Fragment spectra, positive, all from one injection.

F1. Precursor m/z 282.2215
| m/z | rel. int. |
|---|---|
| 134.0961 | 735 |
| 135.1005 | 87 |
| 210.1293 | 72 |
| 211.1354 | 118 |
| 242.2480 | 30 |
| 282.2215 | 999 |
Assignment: Ion formula probably C20H28N+. The call may need more than this one scan. Estimated probability 0.81. Observed at 8.8 min.
Ranked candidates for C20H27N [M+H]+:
  DBDPA, CC(C)(C)c1ccc(Nc2ccc(C(C)(C)C)cc2)cc1, p=24%
  N-phenyl-4-(2,4,4-trimethylpentan-2-yl)aniline, CC(C)(C)CC(C)(C)c1ccc(Nc2ccccc2)cc1, p=10%
  CC(C)(C)c1ccc(CC(C)(C)c2ccc(N)cc2)cc1 (in silico), p=3%
  something else, p=63%

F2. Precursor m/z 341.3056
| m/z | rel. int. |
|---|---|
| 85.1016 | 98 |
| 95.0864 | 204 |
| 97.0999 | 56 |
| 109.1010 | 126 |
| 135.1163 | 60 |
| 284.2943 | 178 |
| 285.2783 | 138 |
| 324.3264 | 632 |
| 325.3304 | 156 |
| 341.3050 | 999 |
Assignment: Ion formula probably C21H41O3+. The call may need more than this one scan. Observed at 9.0 min.

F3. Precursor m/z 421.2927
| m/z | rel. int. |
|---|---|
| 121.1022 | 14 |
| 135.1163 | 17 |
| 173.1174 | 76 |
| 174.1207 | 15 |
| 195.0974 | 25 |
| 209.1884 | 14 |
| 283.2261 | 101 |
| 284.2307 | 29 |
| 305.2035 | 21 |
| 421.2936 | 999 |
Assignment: By mass alone: 173.1174 C9H17O3+, 135.1163 C10H15+. Observed at 9.0 min.

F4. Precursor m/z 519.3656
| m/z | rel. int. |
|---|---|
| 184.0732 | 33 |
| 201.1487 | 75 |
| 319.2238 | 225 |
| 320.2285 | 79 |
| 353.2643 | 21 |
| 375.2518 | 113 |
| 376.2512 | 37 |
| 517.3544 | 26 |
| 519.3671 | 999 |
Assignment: Assigned ions: 353.2643 C19H38NaO4+, 319.2238 C18H32NaO3+, 201.1487 C11H21O3+. Ion formula probably C29H52NaO6+. Observed at 9.2 min.

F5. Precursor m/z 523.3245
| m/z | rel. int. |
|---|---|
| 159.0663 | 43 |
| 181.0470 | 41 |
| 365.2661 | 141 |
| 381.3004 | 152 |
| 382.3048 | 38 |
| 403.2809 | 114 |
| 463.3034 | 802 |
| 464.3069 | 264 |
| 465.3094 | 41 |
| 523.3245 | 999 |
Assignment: Neutral losses: C2H4O2 to 463.3034. Main product ions: 403.2809 C23H40NaO4+, 381.3004 C23H41O4+, 365.2661 C20H38NaO4+, 181.0470 C7H10NaO4+. [M+Na]+ of C27H48O8; a weak lead is 2,3-diacetyloxypropyl 12-acetyloxyoctadecanoate, CCCCCCC(CCCCCCCCCCC(=O)OCC(COC(C)=O)OC(C)=O)OC(C)=O or something close to it. Estimated probability 0.52. Observed at 9.2 min.
Ranked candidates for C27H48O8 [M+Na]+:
  2,3-diacetyloxypropyl 12-acetyloxyoctadecanoate, CCCCCCC(CCCCCCCCCCC(=O)OCC(COC(C)=O)OC(C)=O)OC(C)=O, p=37%
  1,3-diacetyloxypropan-2-yl 12-acetyloxyoctadecanoate, CCCCCCC(CCCCCCCCCCC(=O)OC(COC(C)=O)COC(C)=O)OC(C)=O, p=7%
  CCCCCCCC(CCCCCCCCCC(=O)OCC(COC(C)=O)OC(C)=O)OC(C)=O, p=6%
  2,3-diacetyloxypropyl 3-acetyloxyoctadecanoate, CCCCCCCCCCCCCCCC(CC(=O)OCC(COC(C)=O)OC(C)=O)OC(C)=O, p=3%
  something else, p=47%

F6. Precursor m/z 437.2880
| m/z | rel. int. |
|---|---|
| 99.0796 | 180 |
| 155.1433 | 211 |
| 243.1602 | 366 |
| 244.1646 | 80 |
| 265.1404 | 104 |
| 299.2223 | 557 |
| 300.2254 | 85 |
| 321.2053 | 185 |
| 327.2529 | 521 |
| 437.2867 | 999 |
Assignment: The ion is C23H42NaO6+. Observed at 9.5 min.

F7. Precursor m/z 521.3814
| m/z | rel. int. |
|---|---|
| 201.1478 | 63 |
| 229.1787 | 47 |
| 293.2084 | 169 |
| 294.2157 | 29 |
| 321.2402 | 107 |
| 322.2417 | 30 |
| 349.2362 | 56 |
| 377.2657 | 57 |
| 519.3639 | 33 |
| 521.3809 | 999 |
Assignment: Assigned ions: 377.2657 C21H38NaO4+, 321.2402 C18H34NaO3+, 293.2084 C16H30NaO3+, 229.1787 C13H25O3+, 201.1478 C11H21O3+. Ion formula probably C29H54NaO6+. Estimated probability 0.81. Observed at 9.5 min.

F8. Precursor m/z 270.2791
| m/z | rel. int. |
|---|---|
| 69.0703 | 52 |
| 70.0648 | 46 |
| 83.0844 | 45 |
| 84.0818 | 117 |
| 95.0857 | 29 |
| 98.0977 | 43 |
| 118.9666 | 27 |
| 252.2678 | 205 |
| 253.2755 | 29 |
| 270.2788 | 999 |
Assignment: Neutral losses: H2O to 252.2678. The ion is C17H36NO+. A better scan would help confirm this. Estimated probability 0.94. Observed at 9.5 min.

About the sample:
Source given for the study: food metagenome
Instrument: maXis
Sample: material: beverage; extract: ethanol-water (9:1); food category: beverage_nonalcoholic; setting: liquid; method: C18 reverse phase UHPLC, ESI positive, Bruker maXis impact HD
Project: GFOP - Food - Beverage - Data set 1
